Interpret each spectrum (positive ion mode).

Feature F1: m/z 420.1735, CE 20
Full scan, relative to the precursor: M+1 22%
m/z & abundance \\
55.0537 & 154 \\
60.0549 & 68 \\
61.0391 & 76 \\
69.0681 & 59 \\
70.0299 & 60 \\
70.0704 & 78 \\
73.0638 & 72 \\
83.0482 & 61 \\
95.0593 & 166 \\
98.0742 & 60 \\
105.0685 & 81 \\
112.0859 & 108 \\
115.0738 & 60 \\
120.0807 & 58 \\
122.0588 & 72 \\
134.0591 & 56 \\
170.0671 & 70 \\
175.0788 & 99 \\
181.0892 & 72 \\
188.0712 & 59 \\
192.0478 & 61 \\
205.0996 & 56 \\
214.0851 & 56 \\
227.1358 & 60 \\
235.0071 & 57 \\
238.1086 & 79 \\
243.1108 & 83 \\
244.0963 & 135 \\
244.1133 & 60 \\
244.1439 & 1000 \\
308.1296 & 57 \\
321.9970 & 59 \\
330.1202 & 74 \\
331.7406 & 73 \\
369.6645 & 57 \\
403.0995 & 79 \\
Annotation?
Fragments with one fitting formula: 120.0807 C8H10N+, 112.0859 C5H10N3+, 55.0537 C4H7+. Observed at 378 s.

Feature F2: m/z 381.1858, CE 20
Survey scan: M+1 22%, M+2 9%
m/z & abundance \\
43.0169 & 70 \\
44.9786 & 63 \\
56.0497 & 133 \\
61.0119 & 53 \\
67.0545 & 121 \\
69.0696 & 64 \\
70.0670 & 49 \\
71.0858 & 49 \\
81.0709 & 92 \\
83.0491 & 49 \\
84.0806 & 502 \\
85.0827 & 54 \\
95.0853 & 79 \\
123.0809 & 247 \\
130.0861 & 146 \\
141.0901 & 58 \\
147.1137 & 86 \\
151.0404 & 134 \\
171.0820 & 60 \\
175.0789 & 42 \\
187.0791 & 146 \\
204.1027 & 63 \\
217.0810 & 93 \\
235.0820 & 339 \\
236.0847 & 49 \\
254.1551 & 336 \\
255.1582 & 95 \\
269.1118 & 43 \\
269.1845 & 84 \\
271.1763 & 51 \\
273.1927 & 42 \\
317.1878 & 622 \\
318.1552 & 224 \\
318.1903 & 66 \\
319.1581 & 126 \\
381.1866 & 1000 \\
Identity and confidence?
Fragments with one fitting formula: 130.0861 C6H12NO2+, 95.0853 C7H11+, 84.0806 C5H10N+, 83.0491 C5H7O+, 71.0858 C5H11+, 69.0696 C5H9+, 67.0545 C5H7+, 56.0497 C3H6N+. Observed at 379 s.

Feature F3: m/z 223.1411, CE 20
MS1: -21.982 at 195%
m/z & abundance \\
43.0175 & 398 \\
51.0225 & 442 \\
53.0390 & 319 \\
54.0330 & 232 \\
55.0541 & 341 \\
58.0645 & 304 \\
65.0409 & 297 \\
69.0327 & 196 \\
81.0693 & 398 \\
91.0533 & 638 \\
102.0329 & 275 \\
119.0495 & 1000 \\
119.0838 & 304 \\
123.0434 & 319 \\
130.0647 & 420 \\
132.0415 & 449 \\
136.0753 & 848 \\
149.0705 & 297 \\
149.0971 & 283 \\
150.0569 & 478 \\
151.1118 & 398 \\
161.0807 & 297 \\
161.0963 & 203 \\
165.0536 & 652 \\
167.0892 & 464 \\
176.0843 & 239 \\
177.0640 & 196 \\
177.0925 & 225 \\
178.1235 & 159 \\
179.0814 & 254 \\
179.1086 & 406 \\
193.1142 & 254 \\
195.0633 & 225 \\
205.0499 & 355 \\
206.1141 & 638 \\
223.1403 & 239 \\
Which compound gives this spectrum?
Composition C10H20N2NaO2+; not identified further. Another ion of the same compound would help confirm this. Observed at 379 s.

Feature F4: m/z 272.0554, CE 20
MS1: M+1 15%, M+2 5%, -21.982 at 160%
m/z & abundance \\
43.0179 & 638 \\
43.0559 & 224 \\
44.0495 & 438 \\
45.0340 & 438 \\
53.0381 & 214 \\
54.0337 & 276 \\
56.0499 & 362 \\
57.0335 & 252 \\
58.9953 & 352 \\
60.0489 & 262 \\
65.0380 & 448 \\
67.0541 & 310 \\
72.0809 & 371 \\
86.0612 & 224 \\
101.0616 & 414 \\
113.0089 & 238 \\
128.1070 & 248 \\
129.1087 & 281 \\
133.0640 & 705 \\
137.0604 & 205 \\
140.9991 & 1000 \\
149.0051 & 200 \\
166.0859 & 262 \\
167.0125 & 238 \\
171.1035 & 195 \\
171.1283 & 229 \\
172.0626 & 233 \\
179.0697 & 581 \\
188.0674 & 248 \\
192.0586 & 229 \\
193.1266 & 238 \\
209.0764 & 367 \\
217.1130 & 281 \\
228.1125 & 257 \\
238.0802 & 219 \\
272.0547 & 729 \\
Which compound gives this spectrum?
Fragments with one fitting formula: 67.0541 C5H7+, 65.0380 C5H5+, 57.0335 C3H5O+, 54.0337 C3H4N+, 53.0381 C4H5+, 44.0495 C2H6N+, 43.0179 C2H3O+. Observed at 379 s.

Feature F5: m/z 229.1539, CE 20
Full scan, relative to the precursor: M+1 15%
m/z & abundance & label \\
41.0382 & 53 & C3H5+ loss of C8H16N2O3 \\
42.0326 & 65 &  \\
44.0492 & 69 & C2H6N+ loss of C9H15NO3 \\
53.0383 & 43 & C4H5+ loss of C7H16N2O3 \\
55.0544 & 60 & C4H7+ loss of C7H14N2O3 \\
56.0511 & 95 &  \\
57.0559 & 70 &  \\
61.0111 & 37 &  \\
63.9265 & 48 &  \\
68.0501 & 44 & C4H6N+ loss of C7H15NO3 \\
69.0689 & 47 & C5H9+ loss of C6H12N2O3 \\
70.0651 & 1000 & C4H8N+ loss of C7H13NO3 \\
71.0717 & 52 &  \\
72.0806 & 54 & C4H10N+ loss of C7H11NO3 \\
79.0562 & 45 &  \\
113.0324 & 74 &  \\
122.0602 & 56 & C7H8NO+ loss of C4H13NO2 \\
125.0703 & 47 & C6H9N2O+ loss of C5H12O2 \\
126.0750 & 52 &  \\
130.0499 & 32 &  \\
135.1148 & 54 &  \\
136.0629 & 49 &  \\
141.0001 & 45 &  \\
141.0994 & 53 &  \\
147.0759 & 48 & C5H11N2O3+ loss of C6H10 \\
147.1156 & 52 &  \\
149.0959 & 47 & C10H13O+ loss of CH8N2O2 \\
153.0642 & 33 &  \\
154.0652 & 61 &  \\
154.0848 & 64 & C8H12NO2+ loss of C3H9NO \\
155.0888 & 34 &  \\
161.0967 & 51 &  \\
170.0650 & 45 &  \\
191.1139 & 33 &  \\
210.1482 & 54 &  \\
212.0700 & 50 &  \\
Identity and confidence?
Tentative composition C11H21N2O3+. Class: Carboxylic acids and derivatives. Observed at 379 s.

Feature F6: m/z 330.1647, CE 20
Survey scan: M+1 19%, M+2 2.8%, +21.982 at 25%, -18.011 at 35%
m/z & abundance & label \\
41.0382 & 64 & C3H5+ \\
42.0337 & 64 & C2H4N+ \\
44.0497 & 176 & C2H6N+ \\
45.0337 & 124 & C2H5O+ \\
46.0655 & 69 & C2H8N+ \\
53.0382 & 73 & C4H5+ \\
57.0327 & 120 & C3H5O+ \\
60.0440 & 1000 & C2H6NO+ \\
60.0804 & 154 & C3H10N+ \\
61.0098 & 71 &  \\
74.0055 & 129 &  \\
84.0437 & 211 & C4H6NO+ \\
84.0813 & 85 & C5H10N+ \\
86.0956 & 225 & C5H12N+ \\
87.0453 & 84 &  \\
98.0964 & 103 & C6H12N+ \\
106.0491 & 138 & C3H8NO3+ \\
110.0709 & 82 & C5H8N3+ \\
111.0794 & 64 & C7H11O+ \\
130.0474 & 115 &  \\
133.0459 & 85 &  \\
154.0851 & 536 & C8H12NO2+ loss of C6H12N2O4 \\
163.1129 & 65 &  \\
185.0225 & 64 &  \\
197.1271 & 370 & C10H17N2O2+ loss of C4H7NO4 \\
198.1305 & 79 &  \\
218.0745 & 101 &  \\
219.1337 & 110 & C9H19N2O4+ loss of C5H5NO2 \\
220.1059 & 101 &  \\
225.1132 & 72 &  \\
228.1600 & 83 &  \\
236.1583 & 66 &  \\
243.1487 & 64 &  \\
266.1271 & 83 &  \\
270.1320 & 71 & C13H20NO5+ loss of CH4N2O \\
286.1438 & 70 &  \\
What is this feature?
Tentative composition C14H24N3O6+. This spectrum alone may not be enough to confirm it. Observed at 380 s.
Possible structures for C14H23N3O6 [M+H]+ (probability): Asp-Pro-Val, CC(C)C(NC(=O)C1CCCN1C(=O)C(N)CC(=O)O)C(=O)O: 0.45; none of these: 0.55

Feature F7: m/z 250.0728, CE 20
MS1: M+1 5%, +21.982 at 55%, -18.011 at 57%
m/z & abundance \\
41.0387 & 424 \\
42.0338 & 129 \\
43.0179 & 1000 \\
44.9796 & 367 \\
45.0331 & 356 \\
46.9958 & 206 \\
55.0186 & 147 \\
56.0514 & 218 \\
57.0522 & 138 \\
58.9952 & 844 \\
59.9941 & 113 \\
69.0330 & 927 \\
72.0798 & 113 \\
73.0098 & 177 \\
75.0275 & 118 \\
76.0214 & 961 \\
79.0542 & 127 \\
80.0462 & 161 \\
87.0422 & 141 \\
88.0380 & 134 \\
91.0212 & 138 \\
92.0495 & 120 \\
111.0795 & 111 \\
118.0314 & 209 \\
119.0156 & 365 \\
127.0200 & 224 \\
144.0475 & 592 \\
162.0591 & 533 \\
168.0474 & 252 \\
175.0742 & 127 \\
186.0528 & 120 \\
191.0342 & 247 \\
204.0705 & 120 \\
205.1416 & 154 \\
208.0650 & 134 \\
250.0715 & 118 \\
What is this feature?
Tentative formulas, best first: C9H16NO5S+ 0.87. If right, neutral C9H15NO5S, [M+H]+. Assuming C9H16NO5S+: peaks explained: 168.0474 C8H10NOS+, 144.0475 C6H10NOS+, 127.0200 C6H7OS+, 119.0156 C4H7O2S+, 118.0314 C4H8NOS+, 111.0795 C7H11O+, 92.0495 C6H6N+, 91.0212 C3H7OS+, 88.0380 C3H6NO2+, 79.0542 C6H7+, 76.0214 C2H6NS+, 73.0098 C3H5S+, 72.0798 C4H10N+, 69.0330 C4H5O+, 58.9952 C2H3S+, 45.0331 C2H5O+, 44.9796 CHS+, 43.0179 C2H3O+, 42.0338 C2H4N+, 41.0387 C3H5+. Losses from the precursor: C5H8O4 to 118.0314. Observed at 381 s.

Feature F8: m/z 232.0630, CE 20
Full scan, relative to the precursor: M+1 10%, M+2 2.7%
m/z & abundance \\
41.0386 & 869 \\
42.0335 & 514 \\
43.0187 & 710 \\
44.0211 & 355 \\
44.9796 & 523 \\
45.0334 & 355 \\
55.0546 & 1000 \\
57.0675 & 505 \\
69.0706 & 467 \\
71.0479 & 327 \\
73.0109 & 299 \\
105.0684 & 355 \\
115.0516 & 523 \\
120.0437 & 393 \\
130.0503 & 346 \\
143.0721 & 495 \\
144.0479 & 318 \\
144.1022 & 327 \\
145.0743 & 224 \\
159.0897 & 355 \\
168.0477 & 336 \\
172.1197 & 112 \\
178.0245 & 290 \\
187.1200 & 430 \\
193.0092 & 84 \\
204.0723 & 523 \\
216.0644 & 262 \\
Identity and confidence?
Losses from the precursor: CH2O2 + H2O to 168.0477. Fragments with one fitting formula: 55.0546 C4H7+, 45.0334 C2H5O+, 42.0335 C2H4N+, 41.0386 C3H5+. Observed at 381 s.

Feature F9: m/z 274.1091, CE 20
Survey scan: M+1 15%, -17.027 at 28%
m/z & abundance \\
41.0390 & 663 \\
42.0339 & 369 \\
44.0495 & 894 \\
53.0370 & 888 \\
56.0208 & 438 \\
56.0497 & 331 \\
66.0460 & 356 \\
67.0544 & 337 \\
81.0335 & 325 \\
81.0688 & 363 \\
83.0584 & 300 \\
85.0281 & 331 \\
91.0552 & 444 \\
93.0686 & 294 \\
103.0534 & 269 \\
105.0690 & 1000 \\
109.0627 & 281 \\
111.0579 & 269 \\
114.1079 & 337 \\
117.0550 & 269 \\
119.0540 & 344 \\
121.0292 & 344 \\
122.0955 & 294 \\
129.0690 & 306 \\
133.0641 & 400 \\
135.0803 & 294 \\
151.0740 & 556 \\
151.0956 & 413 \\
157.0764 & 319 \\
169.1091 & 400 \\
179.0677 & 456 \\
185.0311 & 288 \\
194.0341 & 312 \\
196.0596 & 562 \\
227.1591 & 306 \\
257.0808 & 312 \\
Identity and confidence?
Fragments with one fitting formula: 135.0803 C9H11O+, 129.0690 C10H9+, 122.0955 C8H12N+, 105.0690 C8H9+, 103.0534 C8H7+, 85.0281 C4H5O2+, 81.0335 C5H5O+, 67.0544 C5H7+, 56.0497 C3H6N+, 44.0495 C2H6N+, 42.0339 C2H4N+, 41.0390 C3H5+. Observed at 381 s.

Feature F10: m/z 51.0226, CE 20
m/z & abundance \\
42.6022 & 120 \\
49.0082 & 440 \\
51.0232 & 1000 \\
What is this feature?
Tentative composition C4H3+. Possibly formed in the source. Observed at 383 s.

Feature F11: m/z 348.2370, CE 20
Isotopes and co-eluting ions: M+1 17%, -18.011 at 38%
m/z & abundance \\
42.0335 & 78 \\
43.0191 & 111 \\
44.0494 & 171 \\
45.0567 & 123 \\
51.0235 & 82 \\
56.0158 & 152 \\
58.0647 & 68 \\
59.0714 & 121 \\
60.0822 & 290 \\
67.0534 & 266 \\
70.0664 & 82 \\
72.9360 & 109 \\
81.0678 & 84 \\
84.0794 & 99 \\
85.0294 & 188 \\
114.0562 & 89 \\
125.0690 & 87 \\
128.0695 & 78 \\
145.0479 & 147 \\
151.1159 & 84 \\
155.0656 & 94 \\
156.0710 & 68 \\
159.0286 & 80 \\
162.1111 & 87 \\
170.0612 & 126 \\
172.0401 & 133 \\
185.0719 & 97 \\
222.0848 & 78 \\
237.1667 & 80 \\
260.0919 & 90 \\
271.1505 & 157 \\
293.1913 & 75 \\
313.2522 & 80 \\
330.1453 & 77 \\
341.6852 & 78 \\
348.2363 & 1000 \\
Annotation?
Fragments with one fitting formula: 67.0534 C5H7+, 58.0647 C3H8N+, 44.0494 C2H6N+, 42.0335 C2H4N+. Observed at 383 s.

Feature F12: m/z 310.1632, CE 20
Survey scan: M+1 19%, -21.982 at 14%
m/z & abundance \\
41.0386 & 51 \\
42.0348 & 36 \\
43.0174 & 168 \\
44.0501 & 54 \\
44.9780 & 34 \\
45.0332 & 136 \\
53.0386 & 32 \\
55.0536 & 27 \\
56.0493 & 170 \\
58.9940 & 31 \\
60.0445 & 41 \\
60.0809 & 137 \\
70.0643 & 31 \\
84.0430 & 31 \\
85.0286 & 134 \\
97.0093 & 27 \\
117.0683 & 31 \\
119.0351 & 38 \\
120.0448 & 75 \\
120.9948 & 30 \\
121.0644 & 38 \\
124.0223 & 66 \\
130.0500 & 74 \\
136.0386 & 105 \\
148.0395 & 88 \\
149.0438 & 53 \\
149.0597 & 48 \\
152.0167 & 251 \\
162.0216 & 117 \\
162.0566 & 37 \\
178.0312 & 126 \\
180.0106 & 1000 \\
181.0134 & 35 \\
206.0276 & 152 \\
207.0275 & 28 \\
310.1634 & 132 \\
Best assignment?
Fragments with one fitting formula: 149.0438 C5H9O5+, 130.0500 C5H8NO3+, 85.0286 C4H5O2+, 60.0809 C3H10N+, 56.0493 C3H6N+, 45.0332 C2H5O+, 43.0174 C2H3O+, 41.0386 C3H5+. Observed at 384 s.

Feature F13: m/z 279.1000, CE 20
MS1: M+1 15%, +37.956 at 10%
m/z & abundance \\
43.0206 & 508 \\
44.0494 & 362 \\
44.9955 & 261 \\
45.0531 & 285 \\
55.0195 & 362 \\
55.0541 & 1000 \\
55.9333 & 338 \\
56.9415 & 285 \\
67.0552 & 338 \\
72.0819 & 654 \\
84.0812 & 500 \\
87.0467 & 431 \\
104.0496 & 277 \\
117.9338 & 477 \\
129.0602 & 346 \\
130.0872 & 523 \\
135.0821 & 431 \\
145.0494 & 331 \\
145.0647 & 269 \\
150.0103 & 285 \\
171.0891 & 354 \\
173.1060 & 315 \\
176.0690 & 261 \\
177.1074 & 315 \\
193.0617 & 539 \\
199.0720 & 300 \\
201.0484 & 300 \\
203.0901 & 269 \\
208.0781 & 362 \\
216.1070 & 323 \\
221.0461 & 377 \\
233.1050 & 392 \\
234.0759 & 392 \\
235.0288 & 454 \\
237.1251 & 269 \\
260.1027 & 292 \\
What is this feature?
Fragments with one fitting formula: 173.1060 C11H13N2+, 104.0496 C7H6N+, 55.0541 C4H7+, 44.0494 C2H6N+. Observed at 386 s.

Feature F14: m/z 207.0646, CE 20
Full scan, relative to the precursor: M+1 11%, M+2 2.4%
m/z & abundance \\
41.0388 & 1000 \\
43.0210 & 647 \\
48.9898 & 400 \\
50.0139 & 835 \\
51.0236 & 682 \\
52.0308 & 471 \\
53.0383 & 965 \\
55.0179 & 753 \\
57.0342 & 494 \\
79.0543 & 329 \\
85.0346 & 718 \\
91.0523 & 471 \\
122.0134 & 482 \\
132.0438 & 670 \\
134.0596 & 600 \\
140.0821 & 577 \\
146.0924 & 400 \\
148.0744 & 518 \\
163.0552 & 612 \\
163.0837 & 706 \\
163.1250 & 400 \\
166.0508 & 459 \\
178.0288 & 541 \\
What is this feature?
Tentative composition C11H11O4+. This scan alone may not settle the call. Some main peaks are unassigned, so the spectrum may be mixed. Observed at 387 s.

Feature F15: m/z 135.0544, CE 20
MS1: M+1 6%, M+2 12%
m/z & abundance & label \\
41.0372 & 152 &  \\
43.0186 & 142 & C2H3O+ loss of C5H4N2 \\
50.0152 & 225 & C4H2+• \\
51.0220 & 1000 & C4H3+ loss of C3H4N2O \\
52.0317 & 225 &  \\
78.0335 & 672 & C5H4N+ loss of C2H3NO \\
79.0549 & 134 & C6H7+ loss of CN2O \\
96.0430 & 183 & C5H6NO+ loss of C2HN \\
124.0377 & 124 &  \\
Best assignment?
Tentative composition C7H7N2O+. This spectrum alone may not be enough to confirm it. Observed at 387 s.

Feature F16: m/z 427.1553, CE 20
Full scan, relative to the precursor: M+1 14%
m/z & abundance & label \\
57.0455 & 21 &  \\
130.0501 & 30 &  \\
136.0740 & 37 &  \\
150.0768 & 1000 & C6H8N5+ \\
151.0801 & 58 &  \\
274.0956 & 36 &  \\
282.1160 & 21 &  \\
295.1137 & 246 & C11H15N6O4+ loss of C5H8O4 \\
296.1160 & 32 &  \\
What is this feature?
Tentatively CC(O)C(NC(=O)N(C)c1ncnc2c1ncn2C1OC(CO)C(O)C1O)C(=O)O (C16H22N6O8, [M+H]+). Observed at 389 s.
Possible structures for C16H22N6O8 [M+H]+ (probability): CC(O)C(NC(=O)N(C)c1ncnc2c1ncn2C1OC(CO)C(O)C1O)C(=O)O: 0.60; none of these: 0.40

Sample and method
Organism: Homo sapiens
Instrument: Bruker TIMS tof MS
Study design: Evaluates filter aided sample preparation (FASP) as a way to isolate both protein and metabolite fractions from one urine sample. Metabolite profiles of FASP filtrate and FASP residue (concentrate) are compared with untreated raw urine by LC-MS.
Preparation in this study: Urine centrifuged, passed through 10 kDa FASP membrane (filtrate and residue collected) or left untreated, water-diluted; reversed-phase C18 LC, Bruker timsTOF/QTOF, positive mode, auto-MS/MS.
Extract: FASP residue (concentrate)
Material: urine
Sample metadata: chromatography: Reversed phase; Bruker Intensity Solo 1.8 C18-2 (2.1 × 100 mm 1.8 μm 90 Å)
Title: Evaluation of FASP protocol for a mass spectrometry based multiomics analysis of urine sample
